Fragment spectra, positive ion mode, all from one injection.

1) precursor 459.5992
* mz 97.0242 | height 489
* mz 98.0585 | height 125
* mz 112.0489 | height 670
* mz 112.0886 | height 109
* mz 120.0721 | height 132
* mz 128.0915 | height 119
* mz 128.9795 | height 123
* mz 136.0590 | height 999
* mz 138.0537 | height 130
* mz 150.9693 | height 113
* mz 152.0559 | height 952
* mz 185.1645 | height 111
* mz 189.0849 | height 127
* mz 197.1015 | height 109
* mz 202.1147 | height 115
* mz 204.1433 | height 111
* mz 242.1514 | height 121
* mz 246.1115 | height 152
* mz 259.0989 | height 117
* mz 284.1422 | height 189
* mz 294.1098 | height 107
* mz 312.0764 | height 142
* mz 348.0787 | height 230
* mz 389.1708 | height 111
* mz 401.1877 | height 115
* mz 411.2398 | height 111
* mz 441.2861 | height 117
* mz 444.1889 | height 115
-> Small ions: 112.0489 C4H6N3O+. No confident formula. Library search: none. RT 2.6 min.

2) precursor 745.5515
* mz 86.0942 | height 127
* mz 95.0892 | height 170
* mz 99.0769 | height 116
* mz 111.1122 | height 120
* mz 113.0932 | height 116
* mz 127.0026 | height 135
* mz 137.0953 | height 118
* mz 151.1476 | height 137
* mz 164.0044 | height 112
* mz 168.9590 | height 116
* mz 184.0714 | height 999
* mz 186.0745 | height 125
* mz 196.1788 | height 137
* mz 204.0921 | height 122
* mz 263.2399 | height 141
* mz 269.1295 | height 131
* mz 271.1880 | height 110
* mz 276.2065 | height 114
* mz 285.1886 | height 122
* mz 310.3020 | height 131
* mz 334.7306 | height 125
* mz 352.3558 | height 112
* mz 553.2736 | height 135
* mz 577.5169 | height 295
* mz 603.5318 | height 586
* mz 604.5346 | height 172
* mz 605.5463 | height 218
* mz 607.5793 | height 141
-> Small ions: 151.1476 C11H19+, 127.0026 C5H3O4+. No confident formula. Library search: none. RT 8.3 min.

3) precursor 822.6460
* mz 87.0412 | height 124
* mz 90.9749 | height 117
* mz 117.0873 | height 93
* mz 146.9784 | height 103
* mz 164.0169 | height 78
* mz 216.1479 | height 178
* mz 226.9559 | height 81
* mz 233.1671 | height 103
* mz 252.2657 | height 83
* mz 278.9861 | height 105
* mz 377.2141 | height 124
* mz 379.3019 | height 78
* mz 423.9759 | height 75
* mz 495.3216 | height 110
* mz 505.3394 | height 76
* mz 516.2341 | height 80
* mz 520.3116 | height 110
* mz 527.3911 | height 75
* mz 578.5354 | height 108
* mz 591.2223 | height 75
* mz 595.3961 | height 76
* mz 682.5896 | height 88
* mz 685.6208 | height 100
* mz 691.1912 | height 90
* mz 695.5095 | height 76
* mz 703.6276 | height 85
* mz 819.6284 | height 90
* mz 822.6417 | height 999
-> Best ion formula, uncertain: C46H89NNaO9+. This ion alone may not settle the call. RT 12.8 min.

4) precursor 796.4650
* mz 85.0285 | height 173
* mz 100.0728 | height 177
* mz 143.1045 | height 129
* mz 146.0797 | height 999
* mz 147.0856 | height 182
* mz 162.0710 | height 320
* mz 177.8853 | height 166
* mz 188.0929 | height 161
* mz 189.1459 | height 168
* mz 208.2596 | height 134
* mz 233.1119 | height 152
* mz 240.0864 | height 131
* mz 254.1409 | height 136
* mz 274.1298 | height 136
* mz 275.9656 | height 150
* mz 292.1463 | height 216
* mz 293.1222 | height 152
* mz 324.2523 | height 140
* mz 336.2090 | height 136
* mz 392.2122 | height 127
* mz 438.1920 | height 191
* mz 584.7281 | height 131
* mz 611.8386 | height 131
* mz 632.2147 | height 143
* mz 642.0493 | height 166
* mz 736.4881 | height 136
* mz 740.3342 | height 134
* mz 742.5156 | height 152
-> Small ions: 146.0797 C6H12NO3+, 85.0285 C4H5O2+. No confident formula. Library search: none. RT 6.3 min.

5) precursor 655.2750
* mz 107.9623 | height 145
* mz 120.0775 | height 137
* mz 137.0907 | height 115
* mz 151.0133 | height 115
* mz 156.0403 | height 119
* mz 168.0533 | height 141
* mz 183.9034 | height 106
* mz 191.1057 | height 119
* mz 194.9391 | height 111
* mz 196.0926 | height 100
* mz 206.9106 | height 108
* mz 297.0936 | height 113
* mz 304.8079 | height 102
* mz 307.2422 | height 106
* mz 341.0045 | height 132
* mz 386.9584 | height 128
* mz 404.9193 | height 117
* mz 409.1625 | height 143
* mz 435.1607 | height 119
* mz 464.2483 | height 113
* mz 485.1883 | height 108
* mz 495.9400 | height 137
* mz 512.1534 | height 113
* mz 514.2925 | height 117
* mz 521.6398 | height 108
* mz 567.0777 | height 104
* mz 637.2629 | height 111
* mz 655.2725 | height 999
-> Best ion formula, uncertain: C36H39N4O8+. RT 5.5 min.
Fragment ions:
137.0907 C4H13N2O3+
156.0403 C5H6N3O3+
191.1057 C12H15O2+
196.0926 C5H14N3O5+
307.2422 C23H31+
435.1607 C29H23O4+
485.1883 C25H29N2O8+
637.2629 C36H37N4O7+ loss of H2O
655.2725 precursor

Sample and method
Organism listed for the study: Homo sapiens
MS platform: maXis
Study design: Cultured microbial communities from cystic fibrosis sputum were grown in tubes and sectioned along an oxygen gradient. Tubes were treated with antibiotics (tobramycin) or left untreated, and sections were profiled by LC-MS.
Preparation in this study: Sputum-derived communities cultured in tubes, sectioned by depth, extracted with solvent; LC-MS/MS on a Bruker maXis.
Treatment: untreated
Material: sputum culture section
Study: 3D WinCF Tubes
Tags: cystic fibrosis
